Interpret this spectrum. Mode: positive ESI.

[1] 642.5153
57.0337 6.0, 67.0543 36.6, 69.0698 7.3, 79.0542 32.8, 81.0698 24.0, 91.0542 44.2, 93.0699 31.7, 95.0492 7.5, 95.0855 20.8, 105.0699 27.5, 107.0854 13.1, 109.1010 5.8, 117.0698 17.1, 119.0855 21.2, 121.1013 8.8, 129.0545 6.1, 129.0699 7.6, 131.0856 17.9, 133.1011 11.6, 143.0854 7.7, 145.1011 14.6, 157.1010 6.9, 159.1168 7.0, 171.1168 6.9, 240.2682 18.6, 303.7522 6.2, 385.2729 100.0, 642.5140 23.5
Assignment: Fragments with one fitting formula: 171.1168 C13H15+, 159.1168 C12H15+, 157.1010 C12H13+, 145.1011 C11H13+, 143.0854 C11H11+, 133.1011 C10H13+, 131.0856 C10H11+, 129.0699 C10H9+, 121.1013 C9H13+, 119.0855 C9H11+, 117.0698 C9H9+, 109.1010 C8H13+, 107.0854 C8H11+, 105.0699 C8H9+, 95.0855 C7H11+, 95.0492 C6H7O+, 93.0699 C7H9+, 91.0542 C7H7+, 81.0698 C6H9+, 79.0542 C6H7+, 69.0698 C5H9+, 67.0543 C5H7+, 57.0337 C3H5O+. The spectrum may be mixed. Eluted at 765 s. Collision energy 40.

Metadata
Source: Homo sapiens
Instrument: Thermo Q Exactive HF-X Orbitrap
Material: monocytes (cultured cells)
Treatment: beta-glucan
Method: reversed phase C18, positive mode
Sample: chromatography: Reversed phase; ACQUITY UPLC BEH C18 (100 x 2.1mm,1.7um); sample source: Cultured cells
Project: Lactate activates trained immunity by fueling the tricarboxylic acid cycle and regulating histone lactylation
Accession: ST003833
